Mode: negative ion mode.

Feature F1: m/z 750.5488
78.959 (44, O3P-), 125.929 (23), 230.098 (20, C17H12N-), 302.279 (100), 303.233 (88, C20H31O2-), 449.914 (21)
Call: Ion formula C43H77NO7P-; adduct and structure open. Class: Glycerophospholipids. This scan alone may not settle the call. Estimated probability 0.92. Eluted at 1000 s. CE 40.

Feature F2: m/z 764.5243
59.014 (34, C2H3O2-), 78.959 (27, O3P-), 227.202 (67, C14H27O2-), 255.234 (62, C16H31O2-), 274.882 (29), 281.250 (48, C18H33O2-), 302.307 (24, C18H40NO2-), 303.234 (100, C20H31O2-), 690.508 (45), 764.519 (23, C43H75NO8P- precursor)
Call: Ion C43H75NO8P-, likely [M-H]- of C43H76NO8P; structure open. Class: Glycerophospholipids. Estimated probability 0.81. Eluted at 991 s. CE 40.

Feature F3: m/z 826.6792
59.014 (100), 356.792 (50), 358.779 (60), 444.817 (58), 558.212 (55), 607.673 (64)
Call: Tentative composition C48H92NO9-. Some main peaks are unassigned, so the spectrum may be mixed. Eluted at 995 s. CE 40.

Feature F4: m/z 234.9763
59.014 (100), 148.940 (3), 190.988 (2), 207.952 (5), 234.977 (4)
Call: Tentative formulas, best first: C6H4ClN2O6-, score 0.09. Eluted at 994 s. CE 40.

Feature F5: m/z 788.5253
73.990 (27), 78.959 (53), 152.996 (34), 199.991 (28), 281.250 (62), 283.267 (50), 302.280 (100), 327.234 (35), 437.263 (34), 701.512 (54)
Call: Tentative composition C45H75NO8P-. Eluted at 989 s. CE 40.

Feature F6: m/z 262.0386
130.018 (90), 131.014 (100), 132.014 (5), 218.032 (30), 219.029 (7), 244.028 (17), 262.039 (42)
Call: Reads as metal adduct ion. Estimated probability 0.60. Eluted at 995 s. CE 40.

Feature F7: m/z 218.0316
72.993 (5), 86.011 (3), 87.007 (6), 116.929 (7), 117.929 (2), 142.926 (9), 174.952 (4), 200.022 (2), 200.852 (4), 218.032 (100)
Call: Reads as inorganic or metal-containing ion. This scan alone may not settle the call. Estimated probability 0.78. Eluted at 991 s. CE 40.

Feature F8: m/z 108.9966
60.975 (5, CHOS-), 76.970 (100, CHO2S-), 90.986 (7, C2H3O2S-), 94.981 (25, CH3O3S-), 108.997 (34, C2H5O3S- precursor)
Call: Ion C2H5O3S-, likely [M-H]- of C2H6O3S; structure open. This scan alone may not settle the call. Estimated probability 0.81. Eluted at 990 s. CE 40.
Ranked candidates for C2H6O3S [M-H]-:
- 18% C=S(=O)(O)OC
- 4% Methyl methanesulfonate, COS(C)(=O)=O
- 78% none of these

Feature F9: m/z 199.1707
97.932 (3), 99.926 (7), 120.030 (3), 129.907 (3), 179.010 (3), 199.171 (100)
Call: Ion formula C12H23O2-; adduct and structure open. Eluted at 993 s. CE 40.

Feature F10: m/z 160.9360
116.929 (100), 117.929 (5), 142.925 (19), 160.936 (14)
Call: Reads as inorganic or metal-containing ion. Estimated probability 0.80. Eluted at 990 s. CE 40.

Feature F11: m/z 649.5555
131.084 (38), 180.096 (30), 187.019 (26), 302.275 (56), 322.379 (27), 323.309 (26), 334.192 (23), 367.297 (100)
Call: Ion formula C39H73N2O5-; adduct and structure open. This scan alone may not settle the call. Eluted at 992 s. CE 40.

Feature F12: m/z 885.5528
78.959 (45, O3P-), 96.970 (14, H2O4P-), 152.996 (21, C3H6O5P-), 241.010 (16), 283.266 (55, C18H35O2-), 302.301 (22), 885.549 (100, C47H82O13P- precursor)
Call: Likely the lipid PI 38:4 (C47H83O13P, [M-H]-). Estimated probability 0.78. Eluted at 1004 s. CE 40.

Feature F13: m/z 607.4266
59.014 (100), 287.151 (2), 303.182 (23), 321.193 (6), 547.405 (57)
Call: Tentative formulas, best first: C32H63O8S-, score 0.88. If C32H63O8S-: fragment formulas: 547.405 C30H59O6S-, 321.193 C15H29O7-, 303.182 C15H27O6-, 59.014 C2H3O2-. Mass differences fit C2H4O2 to 547.405. Eluted at 997 s. CE 40.

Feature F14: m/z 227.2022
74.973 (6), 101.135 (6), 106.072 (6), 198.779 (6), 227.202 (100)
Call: Ion formula C14H27O2-; adduct and structure open. Eluted at 1003 s. CE 40.

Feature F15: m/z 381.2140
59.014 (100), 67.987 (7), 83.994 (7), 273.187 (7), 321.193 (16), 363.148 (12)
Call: Tentative formulas, best first: C17H33O9-, score 0.63. If C17H33O9-: fragments: 321.193 C15H29O7-, 59.014 C2H3O2-. Mass differences fit C2H4O2 to 321.193. Eluted at 999 s. CE 40.

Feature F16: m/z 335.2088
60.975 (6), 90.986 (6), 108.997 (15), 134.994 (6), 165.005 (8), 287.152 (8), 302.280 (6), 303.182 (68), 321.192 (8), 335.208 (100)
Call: Tentative formulas, best first: C16H31O7-, score 0.73. If right, neutral C16H32O7, [M-H]-. If C16H31O7-: peaks explained: 321.192 C15H29O7-, 303.182 C15H27O6-, 165.005 C4H5O7-, 134.994 C3H3O6-. Mass differences fit CH4O to 303.182. Eluted at 1002 s. CE 40.

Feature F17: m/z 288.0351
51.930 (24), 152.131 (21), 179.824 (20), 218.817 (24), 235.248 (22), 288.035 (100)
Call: Reads as inorganic or metal-containing ion. Estimated probability 0.65. Eluted at 996 s. CE 40.

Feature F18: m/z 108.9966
52.952 (3), 60.975 (6, CHOS-), 70.061 (4), 76.970 (100, CHO2S-), 90.986 (7, C2H3O2S-), 94.981 (24, CH3O3S-), 101.127 (4), 108.997 (29, C2H5O3S- precursor)
Call: Ion C2H5O3S-, likely [M-H]- of C2H6O3S; structure open. This scan alone may not settle the call. Estimated probability 0.81. Eluted at 1001 s. CE 40.
Ranked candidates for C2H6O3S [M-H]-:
- 18% C=S(=O)(O)OC
- 4% Methyl methanesulfonate, COS(C)(=O)=O
- 78% none of these

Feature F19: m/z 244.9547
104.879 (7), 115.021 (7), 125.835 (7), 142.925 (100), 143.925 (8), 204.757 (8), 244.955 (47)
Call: Reads as inorganic or metal-containing ion. Estimated probability 0.80. Eluted at 996 s. CE 40.

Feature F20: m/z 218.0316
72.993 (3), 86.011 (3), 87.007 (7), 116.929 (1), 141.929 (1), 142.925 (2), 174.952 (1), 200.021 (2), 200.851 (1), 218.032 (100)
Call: Reads as inorganic or metal-containing ion. This scan alone may not settle the call. Estimated probability 0.78. Eluted at 1001 s. CE 40.

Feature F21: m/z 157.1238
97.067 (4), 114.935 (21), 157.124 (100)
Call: Ion C9H17O2-, likely [M-H]- of C9H18O2; structure open. Eluted at 996 s. CE 40.

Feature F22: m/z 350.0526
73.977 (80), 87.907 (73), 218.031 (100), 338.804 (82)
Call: Reads as inorganic or metal-containing ion. Estimated probability 0.65. Eluted at 1002 s. CE 40.

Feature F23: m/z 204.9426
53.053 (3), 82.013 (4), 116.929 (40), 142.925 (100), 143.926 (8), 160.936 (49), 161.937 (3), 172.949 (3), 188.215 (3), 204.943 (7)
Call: Reads as inorganic or metal-containing ion. Estimated probability 0.80. The spectrum may be mixed. Eluted at 994 s. CE 40.

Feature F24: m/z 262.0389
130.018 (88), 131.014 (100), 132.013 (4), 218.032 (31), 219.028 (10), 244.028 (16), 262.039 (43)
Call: Reads as metal adduct ion. Estimated probability 0.60. Eluted at 1005 s. CE 40.

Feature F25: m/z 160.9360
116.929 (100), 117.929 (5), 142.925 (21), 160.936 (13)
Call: Reads as inorganic or metal-containing ion. Estimated probability 0.80. Eluted at 1000 s. CE 40.

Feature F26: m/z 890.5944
78.959 (25, O3P-), 96.960 (19), 117.878 (11), 136.064 (12), 281.250 (100, C18H33O2-), 281.280 (19), 327.233 (29, C22H31O2-), 517.997 (14), 816.545 (44), 852.859 (15)
Call: Tentative composition C50H85NO10P-. Eluted at 998 s. CE 40.

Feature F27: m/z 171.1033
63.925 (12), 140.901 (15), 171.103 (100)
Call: Ion formula C9H15O3-; adduct and structure open. This scan alone may not settle the call. The spectrum may be mixed. Eluted at 993 s. CE 40.

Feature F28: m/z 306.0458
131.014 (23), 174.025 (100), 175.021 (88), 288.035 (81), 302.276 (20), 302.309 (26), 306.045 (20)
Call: Tentative formulas, best first: C14H10ClFN3O2-, score 0.43. Mass differences fit H2O to 288.035. Eluted at 994 s. CE 40.

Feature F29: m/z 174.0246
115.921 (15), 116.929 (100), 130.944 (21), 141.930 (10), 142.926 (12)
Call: Reads as inorganic or metal-containing ion. Estimated probability 0.80. Eluted at 1006 s. CE 40.

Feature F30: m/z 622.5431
51.067 (23), 55.941 (21), 59.014 (46, C2H3O2-), 63.960 (21), 129.129 (20, C8H17O-), 533.330 (22), 562.523 (100, C36H68NO3-)
Call: Tentative composition C38H72NO5-. Estimated probability 0.80. Eluted at 990 s. CE 40.

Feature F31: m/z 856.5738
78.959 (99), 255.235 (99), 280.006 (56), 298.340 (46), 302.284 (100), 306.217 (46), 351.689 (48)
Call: Tentative composition C46H83NO11P-. This scan alone may not settle the call. Eluted at 1003 s. CE 40.

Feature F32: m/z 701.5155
68.056 (24), 78.959 (42, O3P-), 152.997 (52, C3H6O5P-), 255.234 (33, C16H31O2-), 281.248 (37), 283.264 (56), 302.298 (100, C22H38-•), 503.614 (24), 701.510 (36, C39H74O8P- precursor)
Call: [M-H]- of C39H75O8P; probably 1-palmitoyl-2-oleoyl-glycero-3-phosphoethanol, CCCCCCCCC=CCCCCCCCC(=O)OC(COC(=O)CCCCCCCCCCCCCCC)COP(=O)(O)OCC or a near isomer. Class: Glycerophospholipids. Estimated probability 0.72. The spectrum may be mixed. Eluted at 992 s. CE 40.

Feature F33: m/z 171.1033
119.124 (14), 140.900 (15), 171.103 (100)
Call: Ion formula C9H15O3-; adduct and structure open. This scan alone may not settle the call. The spectrum may be mixed. Eluted at 1004 s. CE 40.

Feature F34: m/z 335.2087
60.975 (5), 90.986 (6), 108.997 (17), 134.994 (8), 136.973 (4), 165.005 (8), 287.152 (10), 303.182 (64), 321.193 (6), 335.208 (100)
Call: Tentative formulas, best first: C16H31O7-, score 0.85. If right, neutral C16H32O7, [M-H]-. If C16H31O7-: peaks explained: 321.193 C15H29O7-, 303.182 C15H27O6-, 287.152 C14H23O6-, 165.005 C4H5O7-, 136.973 C2HO7-, 134.994 C3H3O6-. Mass differences fit CH4O to 303.182. Eluted at 992 s. CE 40.

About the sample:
Species: Mus musculus
MS platform: Thermo Q Exactive HF hybrid Orbitrap
Preparation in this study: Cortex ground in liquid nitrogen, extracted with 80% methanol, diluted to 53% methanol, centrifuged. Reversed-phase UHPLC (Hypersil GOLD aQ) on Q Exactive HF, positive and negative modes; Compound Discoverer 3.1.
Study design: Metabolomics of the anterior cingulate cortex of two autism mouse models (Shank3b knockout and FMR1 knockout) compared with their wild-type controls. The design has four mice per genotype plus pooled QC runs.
Sample: material: anterior cingulate cortex; genotype: FMR1 knockout; chromatography: Reversed phase; Thermo Hypersil GOLD aQ (100 x 2.1mm,1.9um); sample source: Anterior Cingulate Cortex
Dataset: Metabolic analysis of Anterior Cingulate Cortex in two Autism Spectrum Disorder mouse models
